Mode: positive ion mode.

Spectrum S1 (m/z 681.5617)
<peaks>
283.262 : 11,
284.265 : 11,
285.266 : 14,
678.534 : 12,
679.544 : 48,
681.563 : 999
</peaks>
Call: Likely inorganic or metal-containing ion. RT = 13.0 min

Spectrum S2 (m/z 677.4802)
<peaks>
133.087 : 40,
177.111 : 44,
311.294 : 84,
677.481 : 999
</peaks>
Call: Likely formula C34H70O11 ([M+Na]+, ion C34H70NaO11+). Another ion of the same compound would help confirm this. RT = 9.8 min.
Peaks: 677.481: C34H70NaO11+ (precursor) | 311.294: C20H39O2+

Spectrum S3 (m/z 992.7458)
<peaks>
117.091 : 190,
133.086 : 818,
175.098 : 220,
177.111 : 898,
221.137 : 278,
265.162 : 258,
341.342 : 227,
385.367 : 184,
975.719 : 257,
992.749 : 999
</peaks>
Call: Likely formula C50H102O17 ([M+NH4]+, ion C50H106NO17+). RT = 11.3 min.
Peaks: 992.749: C50H106NO17+ (precursor) | 975.719: C50H103O17+ (loss of NH3) | 385.367: C24H49O3+ | 341.342: C22H45O2+ | 265.162: C12H25O6+ | 221.137: C10H21O5+ | 175.098: C8H15O4+ | 117.091: C6H13O2+
Chance of each structure for C50H102O17 [M+NH4]+: CCCCCCCCCCCCCCCCCCOCCOCCOCCOCCOCCOCCOCCOCCOCCOCCOCCOCCOCCOCCOCCOCCO, p=0.26 | CC(C)CCCCCCCCCCCCCCCOCCOCCOCCOCCOCCOCCOCCOCCOCCOCCOCCOCCOCCOCCOCCOCCO, p=0.03 | not listed, p=0.71

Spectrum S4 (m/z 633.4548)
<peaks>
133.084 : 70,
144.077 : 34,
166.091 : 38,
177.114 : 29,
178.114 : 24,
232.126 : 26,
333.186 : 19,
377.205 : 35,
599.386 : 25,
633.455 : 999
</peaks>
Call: The ion is C32H66NaO10+. Another ion of the same compound would help confirm this. RT = 9.9 min

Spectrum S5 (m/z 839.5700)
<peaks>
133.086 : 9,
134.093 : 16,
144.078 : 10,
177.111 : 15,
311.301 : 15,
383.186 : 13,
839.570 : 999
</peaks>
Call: Likely formula C41H84O15 ([M+Na]+, ion C41H84NaO15+). Another ion of the same compound would help confirm this. RT = 9.3 min

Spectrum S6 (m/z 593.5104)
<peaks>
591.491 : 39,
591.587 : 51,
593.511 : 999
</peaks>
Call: Ion formula probably C35H70NaO5+. Another ion of the same compound would help confirm this. RT = 13.5 min

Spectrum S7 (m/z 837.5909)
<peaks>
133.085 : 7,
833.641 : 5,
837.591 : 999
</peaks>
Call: Likely formula C42H86O14 ([M+Na]+, ion C42H86NaO14+). Another ion of the same compound would help confirm this. RT = 10.5 min

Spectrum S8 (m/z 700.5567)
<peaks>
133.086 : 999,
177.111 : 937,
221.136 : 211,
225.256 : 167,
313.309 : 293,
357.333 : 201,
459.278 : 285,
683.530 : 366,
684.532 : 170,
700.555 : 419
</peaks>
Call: Tentatively CCCCCCCCCCCCCCCCOCCOCCOCCOCCOCCOCCOCCOCCOCCOCCO or a related isomer (C36H74O11, [M+NH4]+). Likely class: Organooxygen compounds. This scan alone may not settle the call. RT = 10.7 min.
Peaks: 700.555: C36H78NO11+ (precursor) | 683.530: C36H75O11+ (loss of NH3) | 459.278: C20H43O11+ | 357.333: C22H45O3+ | 313.309: C20H41O2+ | 225.256: C16H33+
Chance of each structure for C36H74O11 [M+NH4]+: CCCCCCCCCCCCCCCCOCCOCCOCCOCCOCCOCCOCCOCCOCCOCCO, p=0.39 | not listed, p=0.61

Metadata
Study organism: Homo sapiens
Acquired on: maXis
Run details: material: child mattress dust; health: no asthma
Study: Mattress Dust
